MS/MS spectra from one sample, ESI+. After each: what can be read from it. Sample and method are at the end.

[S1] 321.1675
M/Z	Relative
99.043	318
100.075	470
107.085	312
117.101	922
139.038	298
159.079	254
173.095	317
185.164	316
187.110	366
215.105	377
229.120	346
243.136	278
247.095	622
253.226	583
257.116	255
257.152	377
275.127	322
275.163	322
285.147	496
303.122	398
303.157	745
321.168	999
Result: Ion C18H25O5+, likely [M+H]+ of C18H24O5; structure open. (p = 0.83). Retention 5.5 min.
Peaks: m/z 99.043 C5H7O2+; m/z 107.085 C8H11+; m/z 139.038 C7H7O3+; m/z 159.079 C11H11O+; m/z 173.095 C12H13O+; m/z 187.110 C13H15O+; m/z 215.105 C14H15O2+; m/z 229.120 C15H17O2+ (loss of C3H8O3); m/z 243.136 C16H19O2+ (loss of C2H6O3); m/z 247.095 C14H15O4+ (loss of C4H10O); m/z 257.116 C16H17O3+ (loss of C2H8O2); m/z 257.152 C17H21O2+ (loss of CH2O2 + H2O); m/z 275.163 C17H23O3+ (loss of CH2O2); m/z 285.147 C18H21O3+ (loss of 2 H2O); m/z 303.157 C18H23O4+ (loss of H2O); m/z 321.168 C18H25O5+ (precursor)

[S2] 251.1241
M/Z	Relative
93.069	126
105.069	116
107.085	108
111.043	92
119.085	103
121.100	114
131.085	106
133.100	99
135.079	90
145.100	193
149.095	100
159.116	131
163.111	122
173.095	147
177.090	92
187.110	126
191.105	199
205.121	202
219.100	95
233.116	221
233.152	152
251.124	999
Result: Ion C12H20NaO4+, likely [M+Na]+ of C12H20O4; structure open. (p = 0.90). Retention 6.2 min.
Peaks: m/z 93.069 C7H9+; m/z 105.069 C8H9+; m/z 107.085 C8H11+; m/z 111.043 C6H7O2+; m/z 119.085 C9H11+; m/z 121.100 C9H13+; m/z 131.085 C10H11+; m/z 133.100 C10H13+; m/z 135.079 C9H11O+; m/z 145.100 C11H13+; m/z 149.095 C10H13O+; m/z 159.116 C12H15+ (loss of H5NaO4); m/z 163.111 C11H15O+ (loss of CH5NaO3); m/z 173.095 C12H13O+ (loss of H7NaO3); m/z 177.090 C11H13O2+ (loss of CH7NaO2); m/z 191.105 C12H15O2+ (loss of H5NaO2); m/z 251.124 C12H20NaO4+ (precursor)

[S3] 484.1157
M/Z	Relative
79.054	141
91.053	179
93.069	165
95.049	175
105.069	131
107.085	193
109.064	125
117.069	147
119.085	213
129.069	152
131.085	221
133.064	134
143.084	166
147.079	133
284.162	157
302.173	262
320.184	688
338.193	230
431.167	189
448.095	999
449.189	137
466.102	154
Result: Mass differences fit 2 H2O to 448.095. Low-mass fragments fit 143.084 C11H11+, 131.085 C10H11+, 129.069 C10H9+, 119.085 C9H11+, 117.069 C9H9+, 109.064 C7H9O+, 107.085 C8H11+, 105.069 C8H9+, 95.049 C6H7O+, 93.069 C7H9+, 91.053 C7H7+, 79.054 C6H7+. Often a marker: 91.053 (benzyl or tropylium); isomers are possible. Retention 5.2 min.

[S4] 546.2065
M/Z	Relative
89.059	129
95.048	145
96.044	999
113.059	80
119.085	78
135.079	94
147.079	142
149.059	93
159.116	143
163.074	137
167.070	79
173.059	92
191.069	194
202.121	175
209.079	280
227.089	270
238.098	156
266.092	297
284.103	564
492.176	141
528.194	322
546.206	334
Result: Mass differences fit 3 H2O to 492.176. Low-mass fragments fit 167.070 C9H11O3+, 159.116 C12H15+, 135.079 C9H11O+, 119.085 C9H11+, 113.059 C6H9O2+, 96.044 C5H6NO+, 95.048 C6H7O+, 89.059 C4H9O2+. Retention 6.0 min.

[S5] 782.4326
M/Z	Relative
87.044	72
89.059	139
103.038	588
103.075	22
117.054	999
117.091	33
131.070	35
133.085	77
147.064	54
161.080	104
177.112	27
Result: [M+NH4]+ of C33H64O19; best candidate, uncertain: COC(=O)COCCOCCOCCOCCOCCOCCOCCOCCOCCOCCOCCOCCOCCOCCOCC(=O)O. Likely class: Carboxylic acids and derivatives. (p = 0.66). Retention 5.5 min.
Chance of each structure for C33H64O19 [M+NH4]+: COC(=O)COCCOCCOCCOCCOCCOCCOCCOCCOCCOCCOCCOCCOCCOCCOCC(=O)O: 0.66; other: 0.34
Peaks: m/z 87.044 C4H7O2+; m/z 89.059 C4H9O2+; m/z 103.038 C4H7O3+; m/z 117.054 C5H9O3+; m/z 133.085 C6H13O3+; m/z 147.064 C6H11O4+; m/z 161.080 C7H13O4+

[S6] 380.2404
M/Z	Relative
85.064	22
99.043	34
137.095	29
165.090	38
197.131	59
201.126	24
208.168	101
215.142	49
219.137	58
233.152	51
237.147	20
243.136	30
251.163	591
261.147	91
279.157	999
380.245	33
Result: Candidate ion formulas, none certain: C21H34NO5+, score 0.87. If C21H34NO5+: fragments: 279.157 C16H23O4+, 261.147 C16H21O3+, 251.163 C15H23O3+, 233.152 C15H21O2+, 219.137 C14H19O2+, 215.142 C15H19O+, 208.168 C13H22NO+, 197.131 C15H17+. Retention 6.2 min.

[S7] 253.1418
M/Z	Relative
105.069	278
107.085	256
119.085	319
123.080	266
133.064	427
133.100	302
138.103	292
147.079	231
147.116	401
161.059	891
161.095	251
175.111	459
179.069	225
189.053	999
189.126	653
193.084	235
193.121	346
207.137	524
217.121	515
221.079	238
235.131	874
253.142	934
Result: Ion C14H21O4+, likely [M+H]+ of C14H20O4; structure open. (p = 0.86). Retention 5.8 min.
Peaks: m/z 105.069 C8H9+; m/z 107.085 C8H11+; m/z 119.085 C9H11+; m/z 123.080 C8H11O+; m/z 133.064 C9H9O+; m/z 133.100 C10H13+; m/z 147.079 C10H11O+; m/z 147.116 C11H15+; m/z 161.095 C11H13O+ (loss of C3H8O3); m/z 175.111 C12H15O+ (loss of C2H6O3); m/z 179.069 C10H11O3+ (loss of C4H10O); m/z 189.126 C13H17O+ (loss of CH2O2 + H2O); m/z 193.084 C11H13O3+ (loss of C3H8O); m/z 193.121 C12H17O2+ (loss of C2H4O2); m/z 207.137 C13H19O2+ (loss of CH2O2); m/z 217.121 C14H17O2+ (loss of 2 H2O); m/z 235.131 C14H19O3+ (loss of H2O); m/z 253.142 C14H21O4+ (precursor)

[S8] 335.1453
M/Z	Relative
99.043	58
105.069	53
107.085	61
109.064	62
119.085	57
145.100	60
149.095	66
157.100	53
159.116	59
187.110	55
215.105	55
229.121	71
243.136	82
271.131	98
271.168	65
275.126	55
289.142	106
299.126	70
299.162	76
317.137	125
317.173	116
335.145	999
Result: Ion C18H23O6+, likely [M+H]+ of C18H22O6; structure open. (p = 0.73). Retention 5.9 min.
Peaks: m/z 99.043 C5H7O2+; m/z 105.069 C8H9+; m/z 107.085 C8H11+; m/z 109.064 C7H9O+; m/z 119.085 C9H11+; m/z 145.100 C11H13+; m/z 149.095 C10H13O+; m/z 157.100 C12H13+; m/z 159.116 C12H15+; m/z 187.110 C13H15O+; m/z 215.105 C14H15O2+; m/z 229.121 C15H17O2+; m/z 243.136 C16H19O2+ (loss of C2H4O4); m/z 271.131 C17H19O3+ (loss of CH2O2 + H2O); m/z 275.126 C16H19O4+ (loss of C2H4O2); m/z 289.142 C17H21O4+ (loss of CH2O2); m/z 299.126 C18H19O4+ (loss of 2 H2O); m/z 317.137 C18H21O5+ (loss of H2O); m/z 335.145 C18H23O6+ (precursor)

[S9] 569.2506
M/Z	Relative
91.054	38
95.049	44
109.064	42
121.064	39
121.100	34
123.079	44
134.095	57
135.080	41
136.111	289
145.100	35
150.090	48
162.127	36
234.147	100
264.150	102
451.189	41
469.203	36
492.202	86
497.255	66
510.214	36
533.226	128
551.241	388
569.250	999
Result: Ion formula probably C36H33N4O3+. (p = 0.56). Retention 6.0 min.
Peaks: m/z 91.054 C7H7+; m/z 95.049 C6H7O+; m/z 109.064 C7H9O+; m/z 121.064 C8H9O+; m/z 121.100 C9H13+; m/z 123.079 C8H11O+; m/z 134.095 C9H12N+; m/z 135.080 C9H11O+; m/z 136.111 C9H14N+; m/z 145.100 C11H13+; m/z 150.090 C9H12NO+; m/z 162.127 C11H16N+; m/z 234.147 C14H20NO2+; m/z 264.150 C19H20O+•; m/z 451.189 C31H23N4+; m/z 497.255 C35H33N2O+ (loss of CN2O2); m/z 510.214 C34H28N3O2+ (loss of C2H5NO); m/z 551.241 C36H31N4O2+ (loss of H2O); m/z 569.250 C36H33N4O3+ (precursor)

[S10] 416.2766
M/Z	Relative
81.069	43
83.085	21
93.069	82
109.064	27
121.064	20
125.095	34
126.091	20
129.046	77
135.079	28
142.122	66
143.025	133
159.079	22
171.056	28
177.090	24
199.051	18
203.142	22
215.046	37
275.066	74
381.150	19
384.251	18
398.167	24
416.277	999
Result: Ion C25H38NO4+, likely [M+H]+ of C25H37NO4; structure open. (p = 0.72). Retention 5.8 min.
Peaks: m/z 81.069 C6H9+; m/z 83.085 C6H11+; m/z 93.069 C7H9+; m/z 109.064 C7H9O+; m/z 121.064 C8H9O+; m/z 125.095 C8H13O+; m/z 126.091 C7H12NO+; m/z 135.079 C9H11O+; m/z 142.122 C8H16NO+; m/z 159.079 C11H11O+; m/z 177.090 C11H13O2+; m/z 203.142 C14H19O+; m/z 384.251 C24H34NO3+ (loss of CH4O); m/z 416.277 C25H38NO4+ (precursor)

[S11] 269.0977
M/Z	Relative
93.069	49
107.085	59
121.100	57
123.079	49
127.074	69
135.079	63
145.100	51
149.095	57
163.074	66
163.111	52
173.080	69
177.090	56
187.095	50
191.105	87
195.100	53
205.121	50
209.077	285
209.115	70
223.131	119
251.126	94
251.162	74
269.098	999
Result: Ion formula probably C11H18NaO6+. (p = 0.56). Retention 6.1 min.
Peaks: m/z 93.069 C7H9+; m/z 107.085 C8H11+; m/z 121.100 C9H13+; m/z 123.079 C8H11O+; m/z 127.074 C7H11O2+; m/z 135.079 C9H11O+; m/z 149.095 C10H13O+; m/z 163.074 C10H11O2+; m/z 173.080 C8H13O4+ (loss of C3H5NaO2); m/z 177.090 C11H13O2+ (loss of H5NaO4); m/z 187.095 C9H15O4+ (loss of C2H3NaO2); m/z 195.100 C11H15O3+ (loss of H3NaO3); m/z 209.077 C9H14NaO4+ (loss of C2H4O2); m/z 269.098 C11H18NaO6+ (precursor)

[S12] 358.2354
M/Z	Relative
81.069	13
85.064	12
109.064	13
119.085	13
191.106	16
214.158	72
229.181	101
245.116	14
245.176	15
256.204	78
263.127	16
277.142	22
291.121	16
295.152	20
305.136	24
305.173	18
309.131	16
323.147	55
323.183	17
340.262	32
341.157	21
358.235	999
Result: Ion formula probably C22H32NO3+. (p = 0.64). Retention 5.8 min.
Peaks: m/z 81.069 C6H9+; m/z 85.064 C5H9O+; m/z 109.064 C7H9O+; m/z 119.085 C9H11+; m/z 191.106 C12H15O2+; m/z 214.158 C15H20N+; m/z 229.181 C16H23N+•; m/z 245.116 C15H17O3+; m/z 245.176 C16H23NO+•; m/z 256.204 C18H26N+; m/z 358.235 C22H32NO3+ (precursor)

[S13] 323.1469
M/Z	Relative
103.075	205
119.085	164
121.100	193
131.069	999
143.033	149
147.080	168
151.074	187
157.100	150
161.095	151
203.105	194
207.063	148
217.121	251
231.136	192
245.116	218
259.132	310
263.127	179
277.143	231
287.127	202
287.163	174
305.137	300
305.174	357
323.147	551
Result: Ion C17H23O6+, likely [M+H]+ of C17H22O6; structure open. (p = 0.85). Retention 5.4 min.
Peaks: m/z 103.075 C5H11O2+; m/z 119.085 C9H11+; m/z 121.100 C9H13+; m/z 131.069 C6H11O3+; m/z 143.033 C6H7O4+; m/z 147.080 C10H11O+; m/z 151.074 C9H11O2+; m/z 157.100 C12H13+; m/z 161.095 C11H13O+; m/z 203.105 C13H15O2+; m/z 207.063 C11H11O4+; m/z 217.121 C14H17O2+; m/z 231.136 C15H19O2+ (loss of C2H4O4); m/z 245.116 C15H17O3+ (loss of C2H6O3); m/z 323.147 C17H23O6+ (precursor)

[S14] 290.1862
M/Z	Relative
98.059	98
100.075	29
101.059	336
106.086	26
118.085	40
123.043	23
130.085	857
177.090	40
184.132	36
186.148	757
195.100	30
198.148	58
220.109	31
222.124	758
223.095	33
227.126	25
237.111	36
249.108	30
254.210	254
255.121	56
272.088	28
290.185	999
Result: Mass differences fit HCl to 254.210, C5H8 to 222.124. Low-mass fragments fit 130.085 C6H12NO2+, 101.059 C5H9O2+, 98.059 C5H8NO+. Candidate ion formulas, none certain: C14H29NO3P+, score 0.45. Retention 5.2 min.

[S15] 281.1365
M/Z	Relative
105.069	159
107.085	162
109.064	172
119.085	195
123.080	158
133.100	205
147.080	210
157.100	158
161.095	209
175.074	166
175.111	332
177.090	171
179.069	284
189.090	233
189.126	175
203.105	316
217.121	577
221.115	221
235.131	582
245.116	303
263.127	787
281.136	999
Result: Ion C15H21O5+, likely [M+H]+ of C15H20O5; structure open. (p = 0.92). Retention 5.0 min.
Peaks: m/z 105.069 C8H9+; m/z 107.085 C8H11+; m/z 109.064 C7H9O+; m/z 119.085 C9H11+; m/z 123.080 C8H11O+; m/z 133.100 C10H13+; m/z 147.080 C10H11O+; m/z 157.100 C12H13+; m/z 161.095 C11H13O+; m/z 175.074 C11H11O2+; m/z 175.111 C12H15O+; m/z 177.090 C11H13O2+; m/z 179.069 C10H11O3+; m/z 189.090 C12H13O2+ (loss of C3H8O3); m/z 189.126 C13H17O+ (loss of C2H4O4); m/z 203.105 C13H15O2+ (loss of C2H6O3); m/z 217.121 C14H17O2+ (loss of CH2O2 + H2O); m/z 235.131 C14H19O3+ (loss of CH2O2); m/z 245.116 C15H17O3+ (loss of 2 H2O); m/z 281.136 C15H21O5+ (precursor)

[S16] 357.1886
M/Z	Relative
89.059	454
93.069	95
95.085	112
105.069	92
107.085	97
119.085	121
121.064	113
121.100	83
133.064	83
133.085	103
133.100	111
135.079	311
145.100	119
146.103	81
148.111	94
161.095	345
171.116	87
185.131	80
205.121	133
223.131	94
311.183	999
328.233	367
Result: Ion C18H29O7+, likely [M+H]+ of C18H28O7; structure open. (p = 0.84). Retention 6.1 min.
Peaks: m/z 89.059 C4H9O2+; m/z 93.069 C7H9+; m/z 95.085 C7H11+; m/z 105.069 C8H9+; m/z 107.085 C8H11+; m/z 119.085 C9H11+; m/z 121.064 C8H9O+; m/z 121.100 C9H13+; m/z 133.064 C9H9O+; m/z 133.085 C6H13O3+; m/z 133.100 C10H13+; m/z 135.079 C9H11O+; m/z 145.100 C11H13+; m/z 161.095 C11H13O+; m/z 171.116 C13H15+; m/z 185.131 C14H17+; m/z 205.121 C13H17O2+; m/z 223.131 C13H19O3+; m/z 311.183 C17H27O5+ (loss of CH2O2)

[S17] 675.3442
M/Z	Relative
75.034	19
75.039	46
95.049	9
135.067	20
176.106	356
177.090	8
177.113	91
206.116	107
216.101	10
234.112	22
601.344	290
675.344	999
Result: Mass differences fit C2H2O3 to 601.344. Candidate ion formulas, none certain: C35H51N2O11+, score 0.23. Retention 4.9 min.

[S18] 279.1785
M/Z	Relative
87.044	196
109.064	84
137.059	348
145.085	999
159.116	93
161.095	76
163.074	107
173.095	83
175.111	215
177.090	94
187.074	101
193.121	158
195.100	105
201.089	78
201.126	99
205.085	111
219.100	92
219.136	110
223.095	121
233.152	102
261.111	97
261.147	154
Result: Ion C13H27O6+, likely [M+H]+ of C13H26O6; structure open. (p = 0.85). Retention 5.6 min.
Peaks: m/z 87.044 C4H7O2+; m/z 109.064 C7H9O+; m/z 137.059 C8H9O2+; m/z 145.085 C7H13O3+; m/z 159.116 C12H15+; m/z 161.095 C11H13O+; m/z 163.074 C10H11O2+; m/z 175.111 C12H15O+; m/z 177.090 C11H13O2+; m/z 193.121 C12H17O2+ (loss of CH10O4); m/z 195.100 C11H15O3+ (loss of C2H12O3)

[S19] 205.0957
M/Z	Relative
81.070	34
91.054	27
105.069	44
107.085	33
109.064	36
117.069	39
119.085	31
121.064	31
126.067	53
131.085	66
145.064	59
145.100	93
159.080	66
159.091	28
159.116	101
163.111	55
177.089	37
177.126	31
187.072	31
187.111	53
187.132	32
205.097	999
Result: Ion formula probably C11H13N2O2+. (p = 0.65). Retention 5.2 min.
Peaks: m/z 81.070 C6H9+; m/z 91.054 C7H7+; m/z 105.069 C8H9+; m/z 107.085 C8H11+ (loss of C3H2N2O2); m/z 109.064 C7H9O+ (loss of C4H4N2O); m/z 117.069 C9H9+ (loss of C2H4N2O2); m/z 119.085 C9H11+ (loss of C2H2N2O2); m/z 121.064 C8H9O+ (loss of C3H4N2O); m/z 131.085 C10H11+ (loss of CH2N2O2); m/z 145.064 C10H9O+ (loss of CH4N2O); m/z 159.091 C10H11N2+ (loss of CH2O2); m/z 205.097 C11H13N2O2+ (precursor)

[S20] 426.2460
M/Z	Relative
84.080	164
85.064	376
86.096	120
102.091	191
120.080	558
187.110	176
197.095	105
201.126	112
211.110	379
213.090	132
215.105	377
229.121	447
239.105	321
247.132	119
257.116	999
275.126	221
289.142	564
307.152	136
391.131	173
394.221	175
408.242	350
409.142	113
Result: The ion is C22H36NO7+. (p = 0.97). Retention 5.1 min.
Peaks: m/z 85.064 C5H9O+; m/z 187.110 C13H15O+; m/z 197.095 C14H13O+; m/z 201.126 C14H17O+; m/z 211.110 C15H15O+; m/z 213.090 C14H13O2+; m/z 215.105 C14H15O2+; m/z 229.121 C15H17O2+; m/z 247.132 C15H19O3+; m/z 307.152 C17H23O5+

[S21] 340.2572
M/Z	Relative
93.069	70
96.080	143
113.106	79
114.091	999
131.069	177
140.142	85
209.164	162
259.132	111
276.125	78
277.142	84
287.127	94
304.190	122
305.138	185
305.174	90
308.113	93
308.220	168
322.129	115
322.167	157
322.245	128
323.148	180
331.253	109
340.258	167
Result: Ion C18H34N3O3+, likely [M+H]+ of C18H33N3O3; structure open. This scan alone may not settle the call. (p = 0.83). Retention 5.0 min.
Chance of each structure for C18H33N3O3 [M+H]+: O=C1CCCCCNC(=O)CCCCCNC(=O)CCCCCN1: 0.20; other: 0.80
Peaks: m/z 93.069 C7H9+; m/z 96.080 C6H10N+; m/z 113.106 C6H13N2+; m/z 114.091 C6H12NO+; m/z 131.069 C6H11O3+; m/z 140.142 C9H18N+; m/z 209.164 C12H21N2O+; m/z 340.258 C18H34N3O3+ (precursor)

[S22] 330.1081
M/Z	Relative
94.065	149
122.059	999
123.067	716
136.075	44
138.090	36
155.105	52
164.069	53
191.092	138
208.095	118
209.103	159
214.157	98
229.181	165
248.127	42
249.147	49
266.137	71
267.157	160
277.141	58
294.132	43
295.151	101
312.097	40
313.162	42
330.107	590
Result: Candidate ion formulas, none certain: C14H21NO6P+, score 0.83. Top candidate: [M+H]+ of C14H20NO6P. If C14H21NO6P+: assigned ions: 248.127 C14H18NO3+, 208.095 C11H14NO3+, 164.069 C9H10NO2+, 155.105 C9H15O2+, 136.075 C8H10NO+, 122.059 C7H8NO+, 94.065 C6H8N+. Retention 6.1 min.

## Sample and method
Source given for the study: environmental samples
Instrument: Q Exactive
Preparation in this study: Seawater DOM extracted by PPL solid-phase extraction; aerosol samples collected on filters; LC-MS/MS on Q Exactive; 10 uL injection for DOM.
Sample metadata: bloom: 3; material: seawater dissolved organic matter; setting: BEAST 2018 mesocosm experiment; extract: PPL solid-phase extraction
Title: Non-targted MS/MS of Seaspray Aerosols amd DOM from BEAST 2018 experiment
